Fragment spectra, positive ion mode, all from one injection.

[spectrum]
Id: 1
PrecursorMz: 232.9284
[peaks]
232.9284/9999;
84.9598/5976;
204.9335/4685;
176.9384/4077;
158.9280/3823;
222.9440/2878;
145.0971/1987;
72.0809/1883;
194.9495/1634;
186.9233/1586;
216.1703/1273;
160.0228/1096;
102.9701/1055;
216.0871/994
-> Reads as inorganic or metal-containing ion. RT 10.3 min. Energy setting: 30.

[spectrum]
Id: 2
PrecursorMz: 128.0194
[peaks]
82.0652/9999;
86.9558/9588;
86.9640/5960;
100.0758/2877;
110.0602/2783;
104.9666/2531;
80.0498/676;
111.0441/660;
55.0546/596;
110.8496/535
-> Reads as inorganic or metal-containing ion. RT 10.3 min. Energy setting: 30.

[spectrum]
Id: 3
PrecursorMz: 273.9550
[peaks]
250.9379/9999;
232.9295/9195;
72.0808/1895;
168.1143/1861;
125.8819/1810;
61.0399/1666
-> Reads as inorganic or metal-containing ion. RT 10.3 min. Energy setting: 30.

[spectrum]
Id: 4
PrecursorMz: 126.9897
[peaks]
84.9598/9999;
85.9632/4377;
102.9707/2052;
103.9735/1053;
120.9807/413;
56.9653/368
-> Reads as inorganic or metal-containing ion. RT 10.3 min. Energy setting: 30.

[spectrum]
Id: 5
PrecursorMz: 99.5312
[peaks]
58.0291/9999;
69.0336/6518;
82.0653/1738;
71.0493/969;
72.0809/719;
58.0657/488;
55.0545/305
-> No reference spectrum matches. No confident formula. RT 10.3 min. Energy setting: 30.

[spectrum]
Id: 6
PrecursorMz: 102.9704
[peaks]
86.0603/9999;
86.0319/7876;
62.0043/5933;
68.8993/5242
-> Reads as inorganic or metal-containing ion. A better scan would help confirm this. RT 10.3 min. Energy setting: 30.

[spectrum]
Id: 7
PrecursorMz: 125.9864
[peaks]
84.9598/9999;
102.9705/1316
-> Reads as calcium adduct ion (CaC3H4NO2+). RT 10.3 min. Energy setting: 30.

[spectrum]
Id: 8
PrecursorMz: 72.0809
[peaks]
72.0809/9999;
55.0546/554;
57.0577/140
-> Ion formula C4H10N+; adduct and structure open. May be an in-source fragment. RT 10.3 min. Energy setting: 30.
Peak formulas, by exact mass: 55.0546: C4H7+ (loss of NH3); 72.0809: C4H10N+ (precursor)

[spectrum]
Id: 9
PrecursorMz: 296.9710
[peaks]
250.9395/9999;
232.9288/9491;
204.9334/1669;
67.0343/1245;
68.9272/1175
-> Reads as inorganic or metal-containing ion. A better scan would help confirm this. RT 10.3 min. Energy setting: 30.

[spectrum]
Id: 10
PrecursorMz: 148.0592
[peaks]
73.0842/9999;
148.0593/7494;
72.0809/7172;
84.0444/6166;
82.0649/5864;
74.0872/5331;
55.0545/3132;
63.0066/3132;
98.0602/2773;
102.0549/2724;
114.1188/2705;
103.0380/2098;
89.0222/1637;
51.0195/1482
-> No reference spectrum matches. No confident formula. Fragments with one fitting formula: 102.0549 C4H8NO2+, 98.0602 C5H8NO+, 84.0444 C4H6NO+, 82.0649 C5H8N+, 72.0809 C4H10N+. Possible markers: 84.0444 (glutamate or glutamine fragment). The spectrum may be mixed. RT 10.4 min. Energy setting: 30.

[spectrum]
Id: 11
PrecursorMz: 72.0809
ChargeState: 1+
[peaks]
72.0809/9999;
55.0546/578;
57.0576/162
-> Ion formula C4H10N+; adduct and structure open. May be an in-source fragment. RT 10.4 min. Energy setting: 30.
Peak formulas, by exact mass: 55.0546: C4H7+ (loss of NH3); 72.0809: C4H10N+ (precursor)

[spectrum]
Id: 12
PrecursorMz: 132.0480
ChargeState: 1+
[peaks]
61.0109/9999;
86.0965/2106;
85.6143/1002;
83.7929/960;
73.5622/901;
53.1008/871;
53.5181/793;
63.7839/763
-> Ion formula C5H10NOS+; adduct and structure open. RT 10.4 min. Energy setting: 30.
Peak formulas, by exact mass: 61.0109: C2H5S+ (loss of C3H5NO)

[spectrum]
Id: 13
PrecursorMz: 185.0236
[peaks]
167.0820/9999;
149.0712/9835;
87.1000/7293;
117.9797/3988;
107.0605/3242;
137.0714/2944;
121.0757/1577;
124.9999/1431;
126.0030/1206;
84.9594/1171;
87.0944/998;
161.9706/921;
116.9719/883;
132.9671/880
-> Reads as inorganic or metal-containing ion. A better scan would help confirm this. RT 10.4 min. Energy setting: 30.

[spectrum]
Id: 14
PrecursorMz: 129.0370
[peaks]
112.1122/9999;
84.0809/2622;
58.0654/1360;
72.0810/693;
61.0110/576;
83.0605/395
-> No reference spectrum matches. No confident formula. The spectrum may be mixed. RT 10.4 min. Energy setting: 30.

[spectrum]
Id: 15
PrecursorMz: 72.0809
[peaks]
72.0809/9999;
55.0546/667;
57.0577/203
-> Ion formula C4H10N+; adduct and structure open. May be an in-source fragment. RT 10.5 min. Energy setting: 30.
Peak formulas, by exact mass: 55.0546: C4H7+ (loss of NH3); 72.0809: C4H10N+ (precursor)

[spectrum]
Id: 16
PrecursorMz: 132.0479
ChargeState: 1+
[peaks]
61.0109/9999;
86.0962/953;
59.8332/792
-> Ion formula C5H10NOS+; adduct and structure open. RT 10.5 min. Energy setting: 30.
Peak formulas, by exact mass: 61.0109: C2H5S+ (loss of C3H5NO)

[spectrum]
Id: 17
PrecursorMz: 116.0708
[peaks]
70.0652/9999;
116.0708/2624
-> [M+H]+ of C5H9NO2, probably Proline, O=C(O)C1CCCN1. A better scan would help confirm this. RT 10.5 min. Energy setting: 30.
Possible structures for C5H9NO2 [M+H]+ (probability): Proline, O=C(O)C1CCCN1 (0.85); not listed (0.15)
Peak formulas, by exact mass: 70.0652: C4H8N+ pyrrolinium (proline/pyrrolidine immonium); 116.0708: C5H10NO2+ (precursor)

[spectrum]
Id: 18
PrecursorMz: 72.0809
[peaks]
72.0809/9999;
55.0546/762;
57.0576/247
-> Ion formula C4H10N+; adduct and structure open. May be an in-source fragment. RT 10.5 min. Energy setting: 30.
Peak formulas, by exact mass: 55.0546: C4H7+ (loss of NH3); 72.0809: C4H10N+ (precursor)

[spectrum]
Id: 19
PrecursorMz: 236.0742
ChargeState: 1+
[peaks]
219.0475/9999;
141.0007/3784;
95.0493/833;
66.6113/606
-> Best structure, with high confidence: Diphenylsulfone, O=S(=O)(c1ccccc1)c1ccccc1 (C12H10O2S, [M+NH4]+). RT 10.5 min. Energy setting: 30.
Possible structures for C12H10O2S [M+NH4]+ (probability): Diphenylsulfone, O=S(=O)(c1ccccc1)c1ccccc1 (0.95); not listed (0.05)
Peak formulas, by exact mass: 95.0493: C6H7O+; 141.0007: C6H5O2S+ from *S(=O)(=O)c1ccccc1; 219.0475: C12H11O2S+ (loss of NH3)

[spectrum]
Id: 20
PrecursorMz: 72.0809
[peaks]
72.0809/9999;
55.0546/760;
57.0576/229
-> Ion formula C4H10N+; adduct and structure open. May be an in-source fragment. RT 10.6 min. Energy setting: 30.
Peak formulas, by exact mass: 55.0546: C4H7+ (loss of NH3); 72.0809: C4H10N+ (precursor)

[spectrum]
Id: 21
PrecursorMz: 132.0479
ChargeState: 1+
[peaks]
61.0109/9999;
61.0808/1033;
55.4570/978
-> Ion formula C5H10NOS+; adduct and structure open. A better scan would help confirm this. RT 10.6 min. Energy setting: 30.
Peak formulas, by exact mass: 61.0109: C2H5S+ (loss of C3H5NO)

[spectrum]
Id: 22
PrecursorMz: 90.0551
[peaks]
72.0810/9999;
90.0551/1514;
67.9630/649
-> Ion formula C3H8NO2+; adduct and structure open. A better scan would help confirm this. Some main peaks are unassigned, so the spectrum may be mixed. RT 10.6 min. Energy setting: 30.

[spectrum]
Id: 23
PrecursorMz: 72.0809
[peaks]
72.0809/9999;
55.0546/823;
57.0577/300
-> Ion formula C4H10N+; adduct and structure open. May be an in-source fragment. RT 10.6 min. Energy setting: 30.
Peak formulas, by exact mass: 55.0546: C4H7+ (loss of NH3); 72.0809: C4H10N+ (precursor)

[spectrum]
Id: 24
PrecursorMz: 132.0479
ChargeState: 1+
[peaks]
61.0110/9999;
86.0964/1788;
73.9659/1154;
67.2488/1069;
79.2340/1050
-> Ion formula C5H10NOS+; adduct and structure open. RT 10.6 min. Energy setting: 30.
Peak formulas, by exact mass: 61.0110: C2H5S+ (loss of C3H5NO)

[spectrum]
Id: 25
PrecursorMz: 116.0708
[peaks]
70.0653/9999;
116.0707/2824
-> C5H10NO2+; most likely C5H9NO2 as [M+H]+. No structure assigned. A better scan would help confirm this. RT 10.7 min. Energy setting: 30.
Possible structures for C5H9NO2 [M+H]+ (probability): Proline, O=C(O)C1CCCN1 (0.32); not listed (0.68)
Peak formulas, by exact mass: 70.0653: C4H8N+ (loss of CH2O2); 116.0707: C5H10NO2+ (precursor)

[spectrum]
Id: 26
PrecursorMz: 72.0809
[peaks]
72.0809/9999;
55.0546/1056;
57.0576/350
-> Ion formula C4H10N+; adduct and structure open. May be an in-source fragment. RT 10.7 min. Energy setting: 30.
Peak formulas, by exact mass: 55.0546: C4H7+ (loss of NH3); 72.0809: C4H10N+ (precursor)

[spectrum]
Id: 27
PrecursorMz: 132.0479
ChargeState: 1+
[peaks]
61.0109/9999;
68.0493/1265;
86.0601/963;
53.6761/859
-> Ion formula C5H10NOS+; adduct and structure open. RT 10.7 min. Energy setting: 30.
Possible structures for C5H9NOS [M+H]+ (probability): N-(methylsulfanylmethyl)prop-2-enamide, C=CC(=O)NCSC (0.11); not listed (0.89)
Peak formulas, by exact mass: 61.0109: C2H5S+ (loss of C3H5NO); 68.0493: C4H6N+ (loss of CH4OS); 86.0601: C4H8NO+ (loss of CH2S)

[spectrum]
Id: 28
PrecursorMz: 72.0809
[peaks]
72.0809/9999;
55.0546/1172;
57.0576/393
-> Ion formula C4H10N+; adduct and structure open. May be an in-source fragment. RT 10.8 min. Energy setting: 30.
Peak formulas, by exact mass: 55.0546: C4H7+ (loss of NH3); 72.0809: C4H10N+ (precursor)

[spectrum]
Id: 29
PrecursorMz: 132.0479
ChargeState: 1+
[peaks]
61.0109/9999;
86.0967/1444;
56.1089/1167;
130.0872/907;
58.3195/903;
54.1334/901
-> Ion formula C5H10NOS+; adduct and structure open. RT 10.8 min. Energy setting: 30.
Peak formulas, by exact mass: 61.0109: C2H5S+ (loss of C3H5NO)

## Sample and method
Organism: Arabidopsis thaliana
MS platform: Thermo Q Exactive HF hybrid Orbitrap
Sample metadata: method: HILIC amide, positive mode; material: plant tissue
Dataset: Arabidopsis Nit1 knockout metabolomics
